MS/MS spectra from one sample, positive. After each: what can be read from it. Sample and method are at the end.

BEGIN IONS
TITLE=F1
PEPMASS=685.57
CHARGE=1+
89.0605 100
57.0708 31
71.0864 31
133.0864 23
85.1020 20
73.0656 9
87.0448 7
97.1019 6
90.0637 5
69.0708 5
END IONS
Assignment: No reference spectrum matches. Formula: undetermined. Fragments with one fitting formula: 133.0864 C6H13O3+, 97.1019 C7H13+. Possible markers: 133.0864 (polyethylene glycol unit). Observed at 8.7 min.

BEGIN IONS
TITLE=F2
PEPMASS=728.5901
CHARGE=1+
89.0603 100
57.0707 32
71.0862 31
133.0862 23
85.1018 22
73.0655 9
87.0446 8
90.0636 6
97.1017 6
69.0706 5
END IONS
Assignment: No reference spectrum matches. Formula: undetermined. Fragments with one fitting formula: 133.0862 C6H13O3+, 97.1017 C7H13+, 89.0603 C4H9O2+, 87.0446 C4H7O2+, 85.1018 C6H13+, 73.0655 C4H9O+, 71.0862 C5H11+. Possible markers: 133.0862 (polyethylene glycol unit), 89.0603 (polyethylene glycol unit). Observed at 8.6 min.

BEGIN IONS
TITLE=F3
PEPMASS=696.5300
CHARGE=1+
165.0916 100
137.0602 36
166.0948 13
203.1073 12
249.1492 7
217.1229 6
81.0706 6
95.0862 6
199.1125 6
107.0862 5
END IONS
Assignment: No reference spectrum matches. Formula: undetermined. Fragments with one fitting formula: 165.0916 C10H13O2+, 137.0602 C8H9O2+, 107.0862 C8H11+, 95.0862 C7H11+. Observed at 8.8 min.

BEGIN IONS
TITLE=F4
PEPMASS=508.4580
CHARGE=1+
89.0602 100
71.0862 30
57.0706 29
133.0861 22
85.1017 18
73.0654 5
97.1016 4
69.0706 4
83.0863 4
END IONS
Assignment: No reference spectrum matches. Formula: undetermined. Fragments with one fitting formula: 133.0861 C6H13O3+, 89.0602 C4H9O2+, 85.1017 C6H13+, 71.0862 C5H11+. Possible markers: 133.0861 (polyethylene glycol unit), 89.0602 (polyethylene glycol unit). Observed at 8.7 min.

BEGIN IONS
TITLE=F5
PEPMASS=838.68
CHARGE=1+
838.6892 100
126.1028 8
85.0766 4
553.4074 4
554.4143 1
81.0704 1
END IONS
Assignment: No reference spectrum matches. Formula: undetermined. Fragments with one fitting formula: 126.1028 C6H12N3+, 85.0766 C4H9N2+, 81.0704 C6H9+. Observed at 8.8 min.

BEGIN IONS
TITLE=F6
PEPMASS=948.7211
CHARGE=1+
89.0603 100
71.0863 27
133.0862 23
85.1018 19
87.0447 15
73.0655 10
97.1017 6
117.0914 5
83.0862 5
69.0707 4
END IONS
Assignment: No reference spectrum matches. Formula: undetermined. Fragments with one fitting formula: 133.0862 C6H13O3+, 117.0914 C6H13O2+, 97.1017 C7H13+, 89.0603 C4H9O2+, 87.0447 C4H7O2+, 85.1018 C6H13+, 73.0655 C4H9O+. Possible markers: 133.0862 (polyethylene glycol unit), 89.0603 (polyethylene glycol unit). Observed at 8.6 min.

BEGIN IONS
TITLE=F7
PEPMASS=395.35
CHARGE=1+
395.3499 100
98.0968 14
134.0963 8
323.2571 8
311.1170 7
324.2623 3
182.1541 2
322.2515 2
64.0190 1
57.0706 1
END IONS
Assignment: [M+H]+ of C28H43N; best candidate, uncertain: DODPA, CC(C)(C)CC(C)(C)c1ccc(Nc2ccc(C(C)(C)CC(C)(C)C)cc2)cc1. Likely class: Benzene and substituted derivatives. What was isolated is the M+1 isotope of that ion. Estimated probability 0.61. Observed at 8.8 min.

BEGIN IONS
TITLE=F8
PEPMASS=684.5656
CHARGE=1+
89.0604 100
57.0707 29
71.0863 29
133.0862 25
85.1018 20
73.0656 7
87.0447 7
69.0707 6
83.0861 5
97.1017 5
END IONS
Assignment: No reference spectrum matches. Formula: undetermined. Fragments with one fitting formula: 133.0862 C6H13O3+, 97.1017 C7H13+, 89.0604 C4H9O2+, 87.0447 C4H7O2+, 85.1018 C6H13+, 83.0861 C6H11+. Possible markers: 133.0862 (polyethylene glycol unit), 89.0604 (polyethylene glycol unit). Observed at 8.8 min.

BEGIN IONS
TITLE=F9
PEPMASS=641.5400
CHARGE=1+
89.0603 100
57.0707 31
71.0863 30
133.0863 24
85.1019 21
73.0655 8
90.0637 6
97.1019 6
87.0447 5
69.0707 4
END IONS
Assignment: Tentatively CCCCCCCCCCCCCCCCCCOCCOCCOCCOCCOCCOCCOCCOCCO or a related isomer (C34H70O9, [M+NH4]+). Likely class: Organooxygen compounds. What was isolated is the M+1 isotope of that ion. Estimated probability 0.54. Observed at 8.7 min.

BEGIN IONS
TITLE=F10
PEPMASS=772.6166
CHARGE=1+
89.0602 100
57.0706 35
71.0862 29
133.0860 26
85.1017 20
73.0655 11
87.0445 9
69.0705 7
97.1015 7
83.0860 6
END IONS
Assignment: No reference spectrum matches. Formula: undetermined. Fragments with one fitting formula: 133.0860 C6H13O3+, 97.1015 C7H13+, 89.0602 C4H9O2+, 87.0445 C4H7O2+, 85.1017 C6H13+, 83.0860 C6H11+, 73.0655 C4H9O+, 71.0862 C5H11+, 69.0705 C5H9+. Possible markers: 133.0860 (polyethylene glycol unit), 89.0602 (polyethylene glycol unit). Observed at 8.9 min.

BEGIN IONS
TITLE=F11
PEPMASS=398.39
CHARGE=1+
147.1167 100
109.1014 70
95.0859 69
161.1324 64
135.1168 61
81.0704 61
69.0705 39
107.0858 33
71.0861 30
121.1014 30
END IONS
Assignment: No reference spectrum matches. Formula: undetermined. Fragments with one fitting formula: 161.1324 C12H17+, 147.1167 C11H15+, 135.1168 C10H15+, 109.1014 C8H13+, 107.0858 C8H11+, 95.0859 C7H11+, 81.0704 C6H9+, 71.0861 C5H11+, 69.0705 C5H9+. Observed at 8.8 min.

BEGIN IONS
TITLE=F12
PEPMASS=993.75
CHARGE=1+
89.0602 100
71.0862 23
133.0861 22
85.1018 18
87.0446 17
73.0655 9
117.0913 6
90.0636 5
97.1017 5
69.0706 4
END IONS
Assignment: Ion C50H106NO17+, likely [M+NH4]+ of C50H102O17; structure open. What was isolated is the M+1 isotope of that ion. Estimated probability 0.86. Observed at 8.6 min.

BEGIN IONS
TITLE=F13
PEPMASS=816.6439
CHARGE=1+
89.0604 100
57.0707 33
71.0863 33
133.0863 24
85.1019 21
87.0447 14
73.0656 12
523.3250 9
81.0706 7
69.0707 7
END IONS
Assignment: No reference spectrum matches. Formula: undetermined. Fragments with one fitting formula: 133.0863 C6H13O3+, 89.0604 C4H9O2+, 87.0447 C4H7O2+, 85.1019 C6H13+. Possible markers: 133.0863 (polyethylene glycol unit), 89.0604 (polyethylene glycol unit). Observed at 8.7 min.

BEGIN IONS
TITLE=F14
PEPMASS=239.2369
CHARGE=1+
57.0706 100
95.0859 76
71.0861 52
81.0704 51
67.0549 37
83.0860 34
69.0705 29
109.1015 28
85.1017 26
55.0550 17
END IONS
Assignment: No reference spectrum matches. Formula: undetermined. Fragments with one fitting formula: 109.1015 C8H13+, 95.0859 C7H11+, 85.1017 C6H13+, 83.0860 C6H11+, 81.0704 C6H9+, 71.0861 C5H11+, 69.0705 C5H9+, 67.0549 C5H7+. Observed at 8.9 min.

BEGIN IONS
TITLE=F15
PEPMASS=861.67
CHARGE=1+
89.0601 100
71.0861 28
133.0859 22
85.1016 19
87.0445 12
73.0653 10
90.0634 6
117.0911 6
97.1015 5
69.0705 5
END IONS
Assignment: Ion C44H94NO14+, likely [M+NH4]+ of C44H90O14; structure open. What was isolated is the M+1 isotope of that ion. Estimated probability 0.81. Observed at 8.6 min.

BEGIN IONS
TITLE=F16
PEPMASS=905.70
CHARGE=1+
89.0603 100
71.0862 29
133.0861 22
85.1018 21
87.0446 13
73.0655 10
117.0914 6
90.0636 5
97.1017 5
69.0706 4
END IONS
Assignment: Ion C46H98NO15+, likely [M+NH4]+ of C46H94O15; structure open. Likely class: Organooxygen compounds. What was isolated is the M+1 isotope of that ion. Estimated probability 0.82. Observed at 8.6 min.

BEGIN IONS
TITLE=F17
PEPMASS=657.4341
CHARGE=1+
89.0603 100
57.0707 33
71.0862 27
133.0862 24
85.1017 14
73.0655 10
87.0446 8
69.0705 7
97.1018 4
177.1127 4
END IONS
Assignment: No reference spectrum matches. Formula: undetermined. Fragments with one fitting formula: 133.0862 C6H13O3+, 89.0603 C4H9O2+, 87.0446 C4H7O2+, 85.1017 C6H13+, 71.0862 C5H11+, 69.0705 C5H9+. Possible markers: 133.0862 (polyethylene glycol unit), 89.0603 (polyethylene glycol unit). Observed at 8.5 min.

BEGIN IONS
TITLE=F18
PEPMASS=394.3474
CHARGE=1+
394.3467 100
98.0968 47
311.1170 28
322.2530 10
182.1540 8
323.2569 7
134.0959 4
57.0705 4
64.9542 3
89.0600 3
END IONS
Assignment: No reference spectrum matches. Formula: undetermined. Fragments with one fitting formula: 98.0968 C6H12N+, 89.0600 C4H9O2+, 57.0705 C4H9+. Observed at 8.9 min.

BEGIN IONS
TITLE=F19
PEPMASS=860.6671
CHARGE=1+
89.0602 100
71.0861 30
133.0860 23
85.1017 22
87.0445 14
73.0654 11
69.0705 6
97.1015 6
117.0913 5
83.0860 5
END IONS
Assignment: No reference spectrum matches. Formula: undetermined. Fragments with one fitting formula: 133.0860 C6H13O3+, 117.0913 C6H13O2+, 97.1015 C7H13+, 89.0602 C4H9O2+, 87.0445 C4H7O2+, 85.1017 C6H13+, 73.0654 C4H9O+, 71.0861 C5H11+, 69.0705 C5H9+. Possible markers: 133.0860 (polyethylene glycol unit), 89.0602 (polyethylene glycol unit). Observed at 8.6 min.

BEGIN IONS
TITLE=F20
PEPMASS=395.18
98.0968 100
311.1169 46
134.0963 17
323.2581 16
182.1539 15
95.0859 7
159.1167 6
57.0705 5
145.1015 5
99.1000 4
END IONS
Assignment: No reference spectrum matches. Formula: undetermined. Fragments with one fitting formula: 159.1167 C12H15+, 134.0963 C9H12N+, 98.0968 C6H12N+, 95.0859 C7H11+. Observed at 8.8 min.

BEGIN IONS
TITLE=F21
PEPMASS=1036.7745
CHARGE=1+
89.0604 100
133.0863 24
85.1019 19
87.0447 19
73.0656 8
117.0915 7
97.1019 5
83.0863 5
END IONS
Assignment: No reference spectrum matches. Formula: undetermined. Fragments with one fitting formula: 133.0863 C6H13O3+, 117.0915 C6H13O2+, 89.0604 C4H9O2+, 87.0447 C4H7O2+, 85.1019 C6H13+. Possible markers: 133.0863 (polyethylene glycol unit), 89.0604 (polyethylene glycol unit). Observed at 8.5 min.

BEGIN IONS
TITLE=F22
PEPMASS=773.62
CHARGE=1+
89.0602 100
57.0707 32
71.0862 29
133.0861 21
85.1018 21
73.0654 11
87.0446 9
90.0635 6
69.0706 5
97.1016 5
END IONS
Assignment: Ion C40H86NO12+, likely [M+NH4]+ of C40H82O12; structure open. What was isolated is the M+1 isotope of that ion. Estimated probability 0.73. Observed at 8.6 min.

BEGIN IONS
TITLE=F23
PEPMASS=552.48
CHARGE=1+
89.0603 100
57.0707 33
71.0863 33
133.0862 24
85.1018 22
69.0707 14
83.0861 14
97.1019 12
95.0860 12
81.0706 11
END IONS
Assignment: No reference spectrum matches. Formula: undetermined. Fragments with one fitting formula: 133.0862 C6H13O3+, 97.1019 C7H13+, 95.0860 C7H11+, 89.0603 C4H9O2+, 85.1018 C6H13+, 83.0861 C6H11+, 81.0706 C6H9+. Possible markers: 133.0862 (polyethylene glycol unit), 89.0603 (polyethylene glycol unit). Observed at 8.7 min.

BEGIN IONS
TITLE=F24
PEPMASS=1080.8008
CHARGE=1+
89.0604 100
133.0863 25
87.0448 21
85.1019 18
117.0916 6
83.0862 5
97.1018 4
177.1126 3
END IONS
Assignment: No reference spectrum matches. Formula: undetermined. Fragments with one fitting formula: 133.0863 C6H13O3+, 117.0916 C6H13O2+, 89.0604 C4H9O2+, 87.0448 C4H7O2+, 85.1019 C6H13+. Possible markers: 133.0863 (polyethylene glycol unit), 89.0604 (polyethylene glycol unit). Observed at 8.5 min.

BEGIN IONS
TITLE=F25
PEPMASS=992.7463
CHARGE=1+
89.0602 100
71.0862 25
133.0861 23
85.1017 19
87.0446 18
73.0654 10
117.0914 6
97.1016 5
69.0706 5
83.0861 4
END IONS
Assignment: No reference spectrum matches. Formula: undetermined. Fragments with one fitting formula: 133.0861 C6H13O3+, 117.0914 C6H13O2+, 97.1016 C7H13+, 89.0602 C4H9O2+, 87.0446 C4H7O2+, 85.1017 C6H13+, 73.0654 C4H9O+, 71.0862 C5H11+. Possible markers: 133.0861 (polyethylene glycol unit), 89.0602 (polyethylene glycol unit). Observed at 8.6 min.

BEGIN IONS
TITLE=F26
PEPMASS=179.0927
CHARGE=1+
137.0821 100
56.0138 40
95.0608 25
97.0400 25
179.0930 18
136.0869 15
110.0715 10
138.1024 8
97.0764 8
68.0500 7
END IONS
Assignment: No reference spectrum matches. Formula: undetermined. Fragments with one fitting formula: 137.0821 C6H9N4+, 136.0869 C7H10N3+, 110.0715 C5H8N3+, 97.0764 C5H9N2+, 97.0400 C4H5N2O+, 95.0608 C5H7N2+, 68.0500 C4H6N+. Observed at 8.8 min.

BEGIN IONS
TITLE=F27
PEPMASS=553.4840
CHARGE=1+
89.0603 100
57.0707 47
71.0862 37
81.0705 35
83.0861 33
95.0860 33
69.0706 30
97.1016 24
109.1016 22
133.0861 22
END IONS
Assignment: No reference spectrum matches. Formula: undetermined. Fragments with one fitting formula: 133.0861 C6H13O3+, 109.1016 C8H13+, 97.1016 C7H13+, 95.0860 C7H11+, 89.0603 C4H9O2+, 83.0861 C6H11+, 81.0705 C6H9+, 71.0862 C5H11+, 69.0706 C5H9+. Possible markers: 133.0861 (polyethylene glycol unit), 89.0603 (polyethylene glycol unit). Observed at 8.7 min.

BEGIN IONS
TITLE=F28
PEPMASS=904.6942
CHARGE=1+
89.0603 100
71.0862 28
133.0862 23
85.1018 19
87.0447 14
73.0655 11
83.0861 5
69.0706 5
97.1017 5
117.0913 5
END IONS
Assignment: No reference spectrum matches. Formula: undetermined. Fragments with one fitting formula: 133.0862 C6H13O3+, 89.0603 C4H9O2+, 87.0447 C4H7O2+, 85.1018 C6H13+, 83.0861 C6H11+, 73.0655 C4H9O+, 71.0862 C5H11+. Possible markers: 133.0862 (polyethylene glycol unit), 89.0603 (polyethylene glycol unit). Observed at 8.6 min.

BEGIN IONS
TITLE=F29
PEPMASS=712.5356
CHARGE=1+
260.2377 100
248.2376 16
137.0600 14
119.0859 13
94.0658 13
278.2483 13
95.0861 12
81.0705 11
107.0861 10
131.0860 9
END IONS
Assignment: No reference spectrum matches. Formula: undetermined. Fragments with one fitting formula: 137.0600 C8H9O2+, 131.0860 C10H11+, 119.0859 C9H11+, 107.0861 C8H11+, 95.0861 C7H11+, 94.0658 C6H8N+, 81.0705 C6H9+. Observed at 8.5 min.

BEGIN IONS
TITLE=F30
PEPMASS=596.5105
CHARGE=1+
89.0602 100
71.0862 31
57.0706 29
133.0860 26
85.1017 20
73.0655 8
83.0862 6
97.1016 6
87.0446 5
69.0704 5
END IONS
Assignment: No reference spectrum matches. Formula: undetermined. Fragments with one fitting formula: 133.0860 C6H13O3+, 97.1016 C7H13+, 89.0602 C4H9O2+, 87.0446 C4H7O2+, 85.1017 C6H13+, 83.0862 C6H11+, 73.0655 C4H9O+, 71.0862 C5H11+. Possible markers: 133.0860 (polyethylene glycol unit), 89.0602 (polyethylene glycol unit). Observed at 8.7 min.

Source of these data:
Source: Euphorbiaceae
Instrument: Q-Exactive Plus
Preparation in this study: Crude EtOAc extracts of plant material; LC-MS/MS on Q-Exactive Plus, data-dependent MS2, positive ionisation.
Extract: ethyl acetate
Setting: New Caledonia
Material: plant crude extract
Method: Q-Exactive Plus, ddMS2, positive mode
Dataset: New Caledonian Euphorbiaceae part2
Repository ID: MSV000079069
